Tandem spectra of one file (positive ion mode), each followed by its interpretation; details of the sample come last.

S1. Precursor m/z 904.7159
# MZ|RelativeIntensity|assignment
86.0972|1867|C5H12N+
125.0000|1030|C2H6O4P+
184.0738|9999|C5H15NO4P+
904.7161|869|C54H99NO7P+ precursor
Result: C54H99NO7P+; most likely C54H98NO7P as [M+H]+. No structure assigned. Confidence 0.88. Retention time: 682 s.

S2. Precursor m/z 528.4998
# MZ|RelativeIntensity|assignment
57.0708|5659|C4H9+
59.0613|9999|
71.0863|6201|C5H11+
85.1020|4336|C6H13+
87.9440|716|
88.1128|791|
101.0604|3737|C5H9O2+
111.0449|1589|C6H7O2+
115.1234|610|
129.0551|3191|C6H9O3+
147.0655|1402|C6H11O4+
197.2516|660|
311.2599|4382|
381.0276|672|
511.4678|992|
Result: C32H66NO4+; most likely C32H62O4 as [M+NH4]+. No structure assigned. Confidence 0.91. Retention time: 685 s.
Chance of each structure for C32H62O4 [M+NH4]+: 16% bis(11-methyldodecyl) hexanedioate, CC(C)CCCCCCCCCCOC(=O)CCCCC(=O)OCCCCCCCCCCC(C)C; 12% ditridecyl hexanedioate, CCCCCCCCCCCCCOC(=O)CCCCC(=O)OCCCCCCCCCCCCC; 72% something else

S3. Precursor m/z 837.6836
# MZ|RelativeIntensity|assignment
67.0553|325|C5H7+
69.0708|444|C5H9+
71.0739|1388|
86.0972|6220|C5H12N+
117.9581|308|
146.9823|6386|C2H5NaO4P+
221.8414|355|
654.6169|7446|
655.6168|1655|
778.6155|3945|C44H86NNaO6P+ (C3H9N lost)
779.6160|1443|
837.6828|9999|C47H95N2NaO6P+ precursor
Result: The ion is C47H95N2NaO6P+. Confidence 0.98. Retention time: 689 s.

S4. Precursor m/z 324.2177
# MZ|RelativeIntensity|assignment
149.0237|9999|C8H5O3+ (C10H25NO lost)
205.0865|1122|
Result: Tentatively 2-O-(3-methylbutyl) 1-O-pentyl benzene-1,2-dicarboxylate, CCCCCOC(=O)c1ccccc1C(=O)OCCC(C)C or a related isomer (C18H26O4, [M+NH4]+). Confidence 0.51. Retention time: 690 s.

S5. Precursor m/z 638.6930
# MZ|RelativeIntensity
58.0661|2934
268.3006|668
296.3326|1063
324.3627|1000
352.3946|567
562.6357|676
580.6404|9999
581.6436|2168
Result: Tentative formulas, best first: C41H88N3O+ (score 0.14, explains 48%). Retention time: 693 s.

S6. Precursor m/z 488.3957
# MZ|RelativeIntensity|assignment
57.0708|6493|C4H9+
67.0551|490|C5H7+
91.9933|330|
109.1016|1444|C8H13+
127.1120|3213|C8H15O+
141.9970|348|
167.1732|344|
198.9173|362|
327.2534|9999|
328.2565|594|
404.0489|402|
Result: Ion formula probably C27H54NO6+. Retention time: 700 s.

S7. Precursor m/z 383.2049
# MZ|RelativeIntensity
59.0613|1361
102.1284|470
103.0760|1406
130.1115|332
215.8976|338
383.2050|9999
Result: The ion is C18H32NaO7+. Another ion of the same compound would help confirm this. Retention time: 706 s.

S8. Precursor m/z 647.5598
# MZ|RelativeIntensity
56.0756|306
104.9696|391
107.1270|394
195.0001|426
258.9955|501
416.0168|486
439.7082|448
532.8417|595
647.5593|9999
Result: The ion is C39H76NaO5+. A better scan would help confirm this. Retention time: 712 s.

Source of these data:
Organism: Homo sapiens
Run details: method: positive mode (ESI+); extract: chloroform/methanol (2:1); material: plasma
Title: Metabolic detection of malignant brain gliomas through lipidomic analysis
